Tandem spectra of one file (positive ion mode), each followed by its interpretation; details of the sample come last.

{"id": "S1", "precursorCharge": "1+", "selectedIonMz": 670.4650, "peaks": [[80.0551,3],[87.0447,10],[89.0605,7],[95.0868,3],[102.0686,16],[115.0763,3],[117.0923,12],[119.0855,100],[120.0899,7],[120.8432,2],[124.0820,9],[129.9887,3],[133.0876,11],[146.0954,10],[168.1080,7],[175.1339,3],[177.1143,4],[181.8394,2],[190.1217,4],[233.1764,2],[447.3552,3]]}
Tentative composition C38H65NNaO7+. Another ion of the same compound would help confirm this. Observed at 380 s.

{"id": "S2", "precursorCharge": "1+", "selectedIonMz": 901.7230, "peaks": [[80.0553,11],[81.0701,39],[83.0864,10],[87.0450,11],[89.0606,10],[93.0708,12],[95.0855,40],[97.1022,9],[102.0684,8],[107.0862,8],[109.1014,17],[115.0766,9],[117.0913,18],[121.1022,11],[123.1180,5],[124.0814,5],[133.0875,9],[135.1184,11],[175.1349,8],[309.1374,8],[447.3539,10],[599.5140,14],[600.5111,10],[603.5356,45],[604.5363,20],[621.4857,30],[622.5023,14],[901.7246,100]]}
Tentative composition C57H98NaO6+. Observed at 382 s.

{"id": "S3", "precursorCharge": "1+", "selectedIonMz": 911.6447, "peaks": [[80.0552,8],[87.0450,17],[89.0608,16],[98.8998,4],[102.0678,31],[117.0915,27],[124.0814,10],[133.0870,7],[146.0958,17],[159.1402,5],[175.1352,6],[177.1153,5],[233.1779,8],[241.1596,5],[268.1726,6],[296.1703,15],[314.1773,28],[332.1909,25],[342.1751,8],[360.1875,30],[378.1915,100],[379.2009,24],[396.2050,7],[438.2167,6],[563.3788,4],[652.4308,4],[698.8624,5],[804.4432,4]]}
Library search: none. Formula: undetermined. Observed at 391 s.

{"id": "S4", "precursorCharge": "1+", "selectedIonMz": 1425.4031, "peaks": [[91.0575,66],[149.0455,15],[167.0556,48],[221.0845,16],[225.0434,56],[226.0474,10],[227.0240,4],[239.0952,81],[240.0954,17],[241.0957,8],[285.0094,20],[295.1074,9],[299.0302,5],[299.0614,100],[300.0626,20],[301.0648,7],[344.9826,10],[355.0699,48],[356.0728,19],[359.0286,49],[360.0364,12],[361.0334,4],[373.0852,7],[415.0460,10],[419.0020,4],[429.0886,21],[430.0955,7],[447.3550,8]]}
Likely siloxane background ion. Observed at 393 s.

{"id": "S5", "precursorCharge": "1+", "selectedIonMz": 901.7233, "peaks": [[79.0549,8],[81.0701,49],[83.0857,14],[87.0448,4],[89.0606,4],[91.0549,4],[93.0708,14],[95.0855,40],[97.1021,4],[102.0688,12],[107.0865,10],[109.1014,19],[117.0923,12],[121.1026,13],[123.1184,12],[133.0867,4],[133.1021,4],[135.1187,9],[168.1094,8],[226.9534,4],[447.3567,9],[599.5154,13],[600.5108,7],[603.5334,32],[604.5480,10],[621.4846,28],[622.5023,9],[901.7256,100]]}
Tentative composition C57H98NaO6+. Observed at 406 s.

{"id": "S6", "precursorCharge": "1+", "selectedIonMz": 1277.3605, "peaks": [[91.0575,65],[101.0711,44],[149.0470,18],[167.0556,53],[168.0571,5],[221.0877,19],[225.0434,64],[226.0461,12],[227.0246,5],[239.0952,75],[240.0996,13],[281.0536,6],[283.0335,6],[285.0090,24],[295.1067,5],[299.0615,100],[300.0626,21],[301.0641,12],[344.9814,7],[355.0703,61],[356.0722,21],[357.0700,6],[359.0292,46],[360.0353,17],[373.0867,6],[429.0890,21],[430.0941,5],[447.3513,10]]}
Likely siloxane background ion. Observed at 410 s.

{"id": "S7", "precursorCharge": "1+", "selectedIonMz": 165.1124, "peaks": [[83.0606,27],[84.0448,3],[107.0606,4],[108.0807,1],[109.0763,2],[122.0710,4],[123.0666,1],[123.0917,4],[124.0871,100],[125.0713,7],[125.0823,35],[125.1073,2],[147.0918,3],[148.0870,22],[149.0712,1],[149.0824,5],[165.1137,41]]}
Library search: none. Formula: undetermined. Precursor loses NH3 to 148.0870. Observed at 410 s.

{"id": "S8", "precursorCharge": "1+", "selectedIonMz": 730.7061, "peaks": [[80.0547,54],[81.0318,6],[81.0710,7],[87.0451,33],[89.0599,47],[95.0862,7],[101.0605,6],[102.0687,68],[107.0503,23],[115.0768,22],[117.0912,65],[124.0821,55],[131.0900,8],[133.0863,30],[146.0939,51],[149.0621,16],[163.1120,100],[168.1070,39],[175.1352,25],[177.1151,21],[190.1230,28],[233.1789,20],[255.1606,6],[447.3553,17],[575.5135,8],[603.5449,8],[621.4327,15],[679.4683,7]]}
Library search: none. Formula: undetermined. Observed at 411 s.

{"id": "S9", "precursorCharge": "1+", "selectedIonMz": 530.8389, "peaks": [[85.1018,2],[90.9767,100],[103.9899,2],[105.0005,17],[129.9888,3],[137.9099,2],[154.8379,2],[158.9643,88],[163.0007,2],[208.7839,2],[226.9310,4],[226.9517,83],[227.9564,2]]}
Likely salt cluster ion: C5H9O12Cl2Na7K+. Observed at 418 s.

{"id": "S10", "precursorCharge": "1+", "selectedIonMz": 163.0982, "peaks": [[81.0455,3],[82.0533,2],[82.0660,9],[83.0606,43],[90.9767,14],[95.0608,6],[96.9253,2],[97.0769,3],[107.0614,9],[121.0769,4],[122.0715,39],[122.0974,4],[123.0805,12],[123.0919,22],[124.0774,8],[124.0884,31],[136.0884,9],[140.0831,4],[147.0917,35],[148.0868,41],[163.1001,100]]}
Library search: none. Ranked ion formulas (unconfirmed): C8H11N4+, score 0.30. Precursor loses HCN to 136.0884. Observed at 418 s.

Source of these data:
Species: Zea mays
Instrument: Q-Exactive
Preparation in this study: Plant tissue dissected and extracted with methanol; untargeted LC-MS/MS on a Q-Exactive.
Material: corn plant tissue
Treatment: untreated control
Extract: methanol
Title: Corn-Bacillus Interaction V
Tags: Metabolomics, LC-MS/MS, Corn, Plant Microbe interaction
